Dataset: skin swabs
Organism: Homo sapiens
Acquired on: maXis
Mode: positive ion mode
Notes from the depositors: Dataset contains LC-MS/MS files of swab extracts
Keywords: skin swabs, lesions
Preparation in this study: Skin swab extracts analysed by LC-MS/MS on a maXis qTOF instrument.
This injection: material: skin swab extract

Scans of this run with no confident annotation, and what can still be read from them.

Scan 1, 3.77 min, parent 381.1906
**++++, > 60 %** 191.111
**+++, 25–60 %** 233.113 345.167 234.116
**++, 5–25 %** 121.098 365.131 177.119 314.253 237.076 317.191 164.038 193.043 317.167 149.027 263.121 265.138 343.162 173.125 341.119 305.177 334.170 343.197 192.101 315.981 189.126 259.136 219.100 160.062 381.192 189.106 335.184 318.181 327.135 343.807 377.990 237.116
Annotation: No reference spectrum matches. No confident formula. Losses from the precursor: 2 H2O to 345.167, CH2O2 to 335.184.

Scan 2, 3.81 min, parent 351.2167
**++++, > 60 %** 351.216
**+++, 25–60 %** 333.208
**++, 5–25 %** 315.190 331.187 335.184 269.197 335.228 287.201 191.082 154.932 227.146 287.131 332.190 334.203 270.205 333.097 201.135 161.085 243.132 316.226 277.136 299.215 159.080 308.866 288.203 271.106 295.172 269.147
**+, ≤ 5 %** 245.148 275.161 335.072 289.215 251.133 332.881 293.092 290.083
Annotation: C20H31O5+; most likely C20H30O5 as [M+H]+. No structure assigned.

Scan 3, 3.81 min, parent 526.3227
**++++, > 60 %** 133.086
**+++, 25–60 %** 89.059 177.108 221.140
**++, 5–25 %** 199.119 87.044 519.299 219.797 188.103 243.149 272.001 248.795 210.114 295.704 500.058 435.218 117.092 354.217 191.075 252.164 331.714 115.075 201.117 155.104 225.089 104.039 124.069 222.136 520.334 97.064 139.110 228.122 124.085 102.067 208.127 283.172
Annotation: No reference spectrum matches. No confident formula. Fragments with one fitting formula: 89.059 C4H9O2+, 87.044 C4H7O2+. Possible markers: 89.059 (polyethylene glycol unit).

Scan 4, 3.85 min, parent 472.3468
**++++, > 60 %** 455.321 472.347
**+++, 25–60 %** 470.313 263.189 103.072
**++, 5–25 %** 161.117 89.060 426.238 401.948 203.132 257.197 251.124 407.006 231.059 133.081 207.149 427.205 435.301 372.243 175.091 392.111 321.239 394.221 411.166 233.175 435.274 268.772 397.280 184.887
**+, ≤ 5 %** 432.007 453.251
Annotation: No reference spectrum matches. No confident formula. Losses from the precursor: NH3 to 455.321. Fragments with one fitting formula: 89.060 C4H9O2+. Possible markers: 89.060 (polyethylene glycol unit).

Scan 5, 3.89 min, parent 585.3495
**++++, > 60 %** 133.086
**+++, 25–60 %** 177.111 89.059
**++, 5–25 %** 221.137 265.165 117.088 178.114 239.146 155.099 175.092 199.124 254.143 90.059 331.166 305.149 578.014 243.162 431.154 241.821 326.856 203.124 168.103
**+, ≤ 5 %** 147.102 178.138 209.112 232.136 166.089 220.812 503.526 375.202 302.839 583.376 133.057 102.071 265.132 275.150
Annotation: C27H53O13+; most likely C27H52O13 as [M+H]+. No structure assigned. Class: Organooxygen compounds.
Possible structures for C27H52O13 [M+H]+ (probability): C#CCOCCOCCOCCOCCOCCOCCOCCOCCOCCOCCOCCOCCO (48%); not listed (52%)
Peak formulas, by exact mass: 275.150: C13H23O6+; 265.165: C12H25O6+; 239.146: C10H23O6+; 221.137: C10H21O5+; 177.111: C8H17O4+; 147.102: C7H15O3+; 133.086: C6H13O3+; 89.059: C4H9O2+

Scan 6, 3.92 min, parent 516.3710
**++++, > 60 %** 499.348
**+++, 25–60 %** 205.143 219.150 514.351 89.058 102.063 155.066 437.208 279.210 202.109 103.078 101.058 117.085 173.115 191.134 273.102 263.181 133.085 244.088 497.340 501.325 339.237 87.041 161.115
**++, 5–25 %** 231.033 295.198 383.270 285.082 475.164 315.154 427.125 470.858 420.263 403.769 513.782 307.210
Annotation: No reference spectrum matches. No confident formula. Losses from the precursor: NH3 to 499.348. Fragments with one fitting formula: 89.058 C4H9O2+. Possible markers: 89.058 (polyethylene glycol unit).

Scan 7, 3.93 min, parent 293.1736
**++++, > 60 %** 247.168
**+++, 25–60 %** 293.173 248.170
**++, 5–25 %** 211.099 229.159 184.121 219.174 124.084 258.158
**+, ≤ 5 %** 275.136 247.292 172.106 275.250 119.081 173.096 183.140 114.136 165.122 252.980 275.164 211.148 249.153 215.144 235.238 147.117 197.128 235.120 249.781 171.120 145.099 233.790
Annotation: C17H25O4+; most likely C17H24O4 as [M+H]+. No structure assigned.
Peak formulas, by exact mass: 293.173: precursor; 275.164: C17H23O3+ (loss of H2O); 247.168: C16H23O2+ (loss of CH2O2); 229.159: C16H21O+ (loss of CH2O2 + H2O); 219.174: C15H23O+ (loss of C2H2O3); 211.099: C11H15O4+ (loss of C6H10); 173.096: C12H13O+

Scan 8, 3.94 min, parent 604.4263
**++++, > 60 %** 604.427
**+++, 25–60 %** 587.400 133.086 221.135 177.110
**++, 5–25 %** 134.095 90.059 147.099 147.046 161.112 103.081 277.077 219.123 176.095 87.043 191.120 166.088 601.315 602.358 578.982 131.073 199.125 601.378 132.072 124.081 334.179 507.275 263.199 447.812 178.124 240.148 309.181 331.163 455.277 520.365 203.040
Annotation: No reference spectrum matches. No confident formula. Losses from the precursor: NH3 to 587.400. Fragments with one fitting formula: 87.043 C4H7O2+.

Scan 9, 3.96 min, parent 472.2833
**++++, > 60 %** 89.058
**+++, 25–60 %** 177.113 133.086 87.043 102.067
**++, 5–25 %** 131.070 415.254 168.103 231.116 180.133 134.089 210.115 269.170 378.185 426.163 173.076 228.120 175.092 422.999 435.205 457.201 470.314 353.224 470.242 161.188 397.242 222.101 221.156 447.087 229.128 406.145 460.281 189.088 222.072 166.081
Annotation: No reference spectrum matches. Ranked ion formulas (unconfirmed): C23H42N3O5S+ (82% of fragment height). Fragments with one fitting formula: 89.058 C4H9O2+, 87.043 C4H7O2+. Possible markers: 89.058 (polyethylene glycol unit).

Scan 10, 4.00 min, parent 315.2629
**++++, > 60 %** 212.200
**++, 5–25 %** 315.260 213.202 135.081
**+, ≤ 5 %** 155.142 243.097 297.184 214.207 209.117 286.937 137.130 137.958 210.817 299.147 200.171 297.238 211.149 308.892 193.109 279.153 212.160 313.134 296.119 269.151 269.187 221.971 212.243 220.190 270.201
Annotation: [M+H]+ of C17H34N2O3; best candidate, uncertain: 2-[3-(decanoylamino)propyl-dimethylazaniumyl]acetate, CCCCCCCCCC(=O)NCCC[N+](C)(C)CC(=O)[O-]. A better scan would help confirm this.
Possible structures for C17H34N2O3 [M+H]+ (probability): 2-[3-(decanoylamino)propyl-dimethylazaniumyl]acetate, CCCCCCCCCC(=O)NCCC[N+](C)(C)CC(=O)[O-] (60%); not listed (40%)
Peak formulas, by exact mass: 315.260: precursor; 212.200: C13H26NO+; 155.142: C10H19O+; 135.081: C9H11O+

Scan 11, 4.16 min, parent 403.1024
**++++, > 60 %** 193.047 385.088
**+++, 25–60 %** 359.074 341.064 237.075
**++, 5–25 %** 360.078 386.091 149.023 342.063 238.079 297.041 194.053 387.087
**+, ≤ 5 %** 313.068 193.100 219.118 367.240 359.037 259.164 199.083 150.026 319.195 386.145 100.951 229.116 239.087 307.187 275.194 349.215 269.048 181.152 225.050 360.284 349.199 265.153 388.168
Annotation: [M+H]+ of C20H18O9; best candidate, uncertain: O=C(O)c1ccc(C(=O)OCCOC(=O)c2ccc(C(=O)OCCO)cc2)cc1. Class: Benzene and substituted derivatives.
Possible structures for C20H18O9 [M+H]+ (probability): O=C(O)c1ccc(C(=O)OCCOC(=O)c2ccc(C(=O)OCCO)cc2)cc1 (56%); O=C(O)c1ccc(C(=O)OCCOCCOC(=O)c2ccc(C(=O)O)cc2)cc1 (3%); not listed (41%)
Peak formulas, by exact mass: 385.088: C20H17O8+ (loss of H2O); 359.074: C18H15O8+ (loss of C2H4O); 341.064: C18H13O7+ (loss of C2H6O2); 297.041: C16H9O6+; 237.075: C12H13O5+; 193.047: C10H9O4+; 149.023: C8H5O3+

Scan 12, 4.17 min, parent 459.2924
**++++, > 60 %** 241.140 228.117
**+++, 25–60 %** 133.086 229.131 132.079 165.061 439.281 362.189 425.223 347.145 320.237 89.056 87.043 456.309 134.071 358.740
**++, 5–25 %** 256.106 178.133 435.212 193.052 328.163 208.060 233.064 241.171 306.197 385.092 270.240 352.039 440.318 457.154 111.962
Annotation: The ion is C22H44NaO8+. Another ion of the same compound would help confirm this.

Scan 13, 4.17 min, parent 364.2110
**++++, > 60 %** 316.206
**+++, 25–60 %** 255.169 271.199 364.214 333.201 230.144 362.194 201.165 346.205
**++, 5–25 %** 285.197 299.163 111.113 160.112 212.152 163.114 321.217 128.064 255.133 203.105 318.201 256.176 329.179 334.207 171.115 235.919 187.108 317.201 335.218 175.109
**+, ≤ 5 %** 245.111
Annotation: Ion formula probably C20H30NO5+. A better scan would help confirm this.

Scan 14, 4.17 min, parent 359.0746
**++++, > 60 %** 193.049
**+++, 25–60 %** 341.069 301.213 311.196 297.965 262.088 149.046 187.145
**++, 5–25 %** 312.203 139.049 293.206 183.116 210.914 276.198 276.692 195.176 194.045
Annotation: Ion formula probably C18H15O8+. A better scan would help confirm this.

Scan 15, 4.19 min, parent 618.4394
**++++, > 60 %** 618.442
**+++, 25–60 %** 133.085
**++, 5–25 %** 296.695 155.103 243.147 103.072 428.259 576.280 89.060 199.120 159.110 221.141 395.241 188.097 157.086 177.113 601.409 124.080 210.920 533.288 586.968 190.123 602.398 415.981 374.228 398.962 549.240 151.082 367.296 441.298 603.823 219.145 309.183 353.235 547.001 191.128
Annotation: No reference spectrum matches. No confident formula. Losses from the precursor: NH3 to 601.409. Fragments with one fitting formula: 89.060 C4H9O2+. Possible markers: 89.060 (polyethylene glycol unit).

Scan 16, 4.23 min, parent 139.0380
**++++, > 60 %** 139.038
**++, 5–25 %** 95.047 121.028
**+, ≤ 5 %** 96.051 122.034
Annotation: The ion is C7H7O3+. A better scan would help confirm this.
